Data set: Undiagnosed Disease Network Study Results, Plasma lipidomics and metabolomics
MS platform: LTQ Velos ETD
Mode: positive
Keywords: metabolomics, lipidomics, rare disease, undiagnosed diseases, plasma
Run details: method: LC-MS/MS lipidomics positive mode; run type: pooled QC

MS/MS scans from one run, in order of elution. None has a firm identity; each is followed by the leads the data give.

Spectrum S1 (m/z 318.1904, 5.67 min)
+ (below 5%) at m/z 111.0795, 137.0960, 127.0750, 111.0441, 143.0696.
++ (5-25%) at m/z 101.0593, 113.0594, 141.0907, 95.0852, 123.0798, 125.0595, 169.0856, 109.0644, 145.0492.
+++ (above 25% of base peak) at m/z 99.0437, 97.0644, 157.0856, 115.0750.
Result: C15H28NO6+; most likely C15H24O6 as [M+NH4]+. No structure assigned.
Possible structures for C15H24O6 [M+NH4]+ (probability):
11% CC=COC1C(C2COC(C)(C)O2)OC2OC(C)(C)OC21
89% something else
Assigned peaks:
95.0852 C7H11+
97.0644 C6H9O+
99.0437 C5H7O2+
101.0593 C5H9O2+
109.0644 C7H9O+
111.0441 C6H7O2+
111.0795 C7H11O+
113.0594 C6H9O2+
115.0750 C6H11O2+
123.0798 C8H11O+
125.0595 C7H9O2+
127.0750 C7H11O2+
137.0960 C9H13O+
141.0907 C8H13O2+
145.0492 C6H9O4+
157.0856 C8H13O3+
169.0856 C9H13O3+

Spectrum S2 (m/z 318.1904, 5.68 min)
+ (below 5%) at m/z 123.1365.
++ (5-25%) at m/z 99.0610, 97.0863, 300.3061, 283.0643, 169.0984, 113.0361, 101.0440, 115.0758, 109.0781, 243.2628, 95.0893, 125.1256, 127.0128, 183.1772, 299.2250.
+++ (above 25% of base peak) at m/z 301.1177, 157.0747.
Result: The ion is C15H28NO6+. A better scan would help confirm this. Much of the strong signal is not assigned to this ion.

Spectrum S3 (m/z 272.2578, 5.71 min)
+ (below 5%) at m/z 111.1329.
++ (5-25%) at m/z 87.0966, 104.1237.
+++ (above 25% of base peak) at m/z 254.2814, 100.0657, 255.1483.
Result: The ion is C16H34NO2+. A better scan would help confirm this. Much of the strong signal is not assigned to this ion.

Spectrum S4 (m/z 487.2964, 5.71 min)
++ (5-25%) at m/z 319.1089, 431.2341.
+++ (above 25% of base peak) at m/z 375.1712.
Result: [M+H]+ of C29H43O4P; best candidate, uncertain: CC(C)(C)c1cc2c(c(C(C)(C)C)c1)OP(=O)(O)Oc1c(cc(C(C)(C)C)cc1C(C)(C)C)C2. Likely class: Organic phosphoric acids and derivatives.
Possible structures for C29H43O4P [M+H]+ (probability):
54% CC(C)(C)c1cc2c(c(C(C)(C)C)c1)OP(=O)(O)Oc1c(cc(C(C)(C)C)cc1C(C)(C)C)C2
4% CC(C)(C)c1ccc2c(C(C)(C)C)c1Cc1c(C(C)(C)C)ccc(c1C(C)(C)C)OP(=O)(O)O2
4% COP1(=O)Oc2c(cc(C(C)(C)C)cc2C(C)(C)C)-c2cc(C(C)(C)C)cc(C(C)(C)C)c2O1
4% CC(C)(C)c1cc2c(c(C(C)(C)C)c1)Cc1c(cc(C(C)(C)C)cc1C(C)(C)C)OP(=O)(O)O2
34% something else
Assigned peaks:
319.1089 C17H20O4P+
375.1712 C21H28O4P+
431.2341 C25H36O4P+ (loss of C4H8)

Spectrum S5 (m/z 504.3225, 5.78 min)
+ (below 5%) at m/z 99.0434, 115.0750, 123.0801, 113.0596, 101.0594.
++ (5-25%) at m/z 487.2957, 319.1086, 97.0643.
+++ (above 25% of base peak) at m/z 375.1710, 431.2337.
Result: Ion formula probably C29H47NO4P+.
Possible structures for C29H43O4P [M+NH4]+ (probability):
47% CC(C)(C)c1cc2c(c(C(C)(C)C)c1)OP(=O)(O)Oc1c(cc(C(C)(C)C)cc1C(C)(C)C)C2
53% something else
Assigned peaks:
97.0643 C6H9O+
319.1086 C17H20O4P+
375.1710 C21H28O4P+
431.2337 C25H36O4P+ (loss of C4H11N)
487.2957 C29H44O4P+ (loss of NH3)

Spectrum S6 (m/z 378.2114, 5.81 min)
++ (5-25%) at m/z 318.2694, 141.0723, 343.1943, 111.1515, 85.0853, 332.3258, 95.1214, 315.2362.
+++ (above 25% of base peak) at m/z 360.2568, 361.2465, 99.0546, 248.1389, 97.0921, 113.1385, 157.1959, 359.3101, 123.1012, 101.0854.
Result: Low-mass fragments fit 99.0546 C4H7N2O+.

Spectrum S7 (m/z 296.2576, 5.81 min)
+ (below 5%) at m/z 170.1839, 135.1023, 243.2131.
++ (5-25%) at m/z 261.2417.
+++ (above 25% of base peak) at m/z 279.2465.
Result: The ion is C18H34NO2+. A better scan would help confirm this. Much of the strong signal is not assigned to this ion.

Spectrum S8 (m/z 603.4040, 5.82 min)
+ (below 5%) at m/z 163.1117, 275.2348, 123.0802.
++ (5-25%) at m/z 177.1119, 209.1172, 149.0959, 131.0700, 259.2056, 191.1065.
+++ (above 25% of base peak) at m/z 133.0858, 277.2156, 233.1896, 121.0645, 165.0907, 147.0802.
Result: Low-mass fragments fit 149.0959 C10H13O+, 133.0858 C6H13O3+, 131.0700 C6H11O3+, 121.0645 C8H9O+. Commonly read as 133.0858 (polyethylene glycol unit), though other structures fit. Formula candidates: C39H55O5+ (score 0.23, explains 96%).

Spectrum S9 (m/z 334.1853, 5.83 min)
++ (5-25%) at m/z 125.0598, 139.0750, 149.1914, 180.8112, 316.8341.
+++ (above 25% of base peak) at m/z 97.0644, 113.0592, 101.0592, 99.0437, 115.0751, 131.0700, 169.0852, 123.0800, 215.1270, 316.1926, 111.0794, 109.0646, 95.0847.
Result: C15H28NO7+; most likely C15H24O7 as [M+NH4]+. No structure assigned. A better scan would help confirm this.
Assigned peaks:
95.0847 C7H11+
97.0644 C6H9O+
99.0437 C5H7O2+
101.0592 C5H9O2+
109.0646 C7H9O+
111.0794 C7H11O+
113.0592 C6H9O2+
115.0751 C6H11O2+
123.0800 C8H11O+
125.0598 C7H9O2+
131.0700 C6H11O3+
139.0750 C8H11O2+
169.0852 C9H13O3+
215.1270 C11H19O4+

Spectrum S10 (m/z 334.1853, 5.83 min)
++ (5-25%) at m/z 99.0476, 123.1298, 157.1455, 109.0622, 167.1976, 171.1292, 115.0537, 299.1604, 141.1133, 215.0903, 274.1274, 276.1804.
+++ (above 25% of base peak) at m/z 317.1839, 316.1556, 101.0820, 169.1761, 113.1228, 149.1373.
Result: Ion formula probably C15H28NO7+. A better scan would help confirm this.

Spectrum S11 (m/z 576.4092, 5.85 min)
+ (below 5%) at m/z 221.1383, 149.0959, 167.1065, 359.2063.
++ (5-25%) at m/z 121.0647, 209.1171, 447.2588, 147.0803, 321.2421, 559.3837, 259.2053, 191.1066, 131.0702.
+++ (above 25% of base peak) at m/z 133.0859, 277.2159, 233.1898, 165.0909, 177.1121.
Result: [M+NH4]+ of C30H54O9; best candidate, uncertain: Anapoe-X-114, CC(C)(C)CC(C)(C)c1ccc(OCCOCCOCCOCCOCCOCCOCCOCCO)cc1.
Possible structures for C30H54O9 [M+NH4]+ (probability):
61% Anapoe-X-114, CC(C)(C)CC(C)(C)c1ccc(OCCOCCOCCOCCOCCOCCOCCOCCO)cc1
39% something else
Assigned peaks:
121.0647 C8H9O+
131.0702 C6H11O3+
133.0859 C6H13O3+
147.0803 C10H11O+
149.0959 C10H13O+
165.0909 C10H13O2+
167.1065 C10H15O2+
177.1121 C8H17O4+
191.1066 C12H15O2+
209.1171 C12H17O3+
221.1383 C10H21O5+
233.1898 C16H25O+
259.2053 C18H27O+
277.2159 C18H29O2+
447.2588 C22H39O9+
559.3837 C30H55O9+ (loss of NH3)

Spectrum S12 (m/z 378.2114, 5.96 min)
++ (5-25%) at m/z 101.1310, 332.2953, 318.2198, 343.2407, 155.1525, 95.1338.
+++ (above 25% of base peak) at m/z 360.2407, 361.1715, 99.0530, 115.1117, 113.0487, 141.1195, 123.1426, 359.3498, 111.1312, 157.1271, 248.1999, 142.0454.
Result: Low-mass fragments fit 115.1117 C7H15O+.

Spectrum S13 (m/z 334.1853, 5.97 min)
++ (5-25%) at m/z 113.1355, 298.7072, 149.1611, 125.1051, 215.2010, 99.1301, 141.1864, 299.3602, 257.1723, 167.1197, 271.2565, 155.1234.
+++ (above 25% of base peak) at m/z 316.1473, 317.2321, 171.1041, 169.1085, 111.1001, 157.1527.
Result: The ion is C15H28NO7+. A better scan would help confirm this. Much of the strong signal is not assigned to this ion.

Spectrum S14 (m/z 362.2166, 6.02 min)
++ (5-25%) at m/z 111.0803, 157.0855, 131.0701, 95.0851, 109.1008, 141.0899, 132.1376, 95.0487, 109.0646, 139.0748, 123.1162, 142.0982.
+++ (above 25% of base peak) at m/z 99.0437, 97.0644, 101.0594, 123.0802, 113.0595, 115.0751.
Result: C17H32NO7+; most likely C17H28O7 as [M+NH4]+. No structure assigned.
Assigned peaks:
95.0487 C6H7O+
95.0851 C7H11+
97.0644 C6H9O+
99.0437 C5H7O2+
101.0594 C5H9O2+
109.0646 C7H9O+
109.1008 C8H13+
111.0803 C7H11O+
113.0595 C6H9O2+
115.0751 C6H11O2+
123.0802 C8H11O+
123.1162 C9H15+
131.0701 C6H11O3+
139.0748 C8H11O2+
141.0899 C8H13O2+
157.0855 C8H13O3+

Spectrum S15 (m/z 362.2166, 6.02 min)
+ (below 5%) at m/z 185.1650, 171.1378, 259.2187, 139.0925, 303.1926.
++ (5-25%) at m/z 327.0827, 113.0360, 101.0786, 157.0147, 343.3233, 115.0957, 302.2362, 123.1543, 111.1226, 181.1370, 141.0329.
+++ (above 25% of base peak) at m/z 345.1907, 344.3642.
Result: The ion is C17H32NO7+. A better scan would help confirm this.
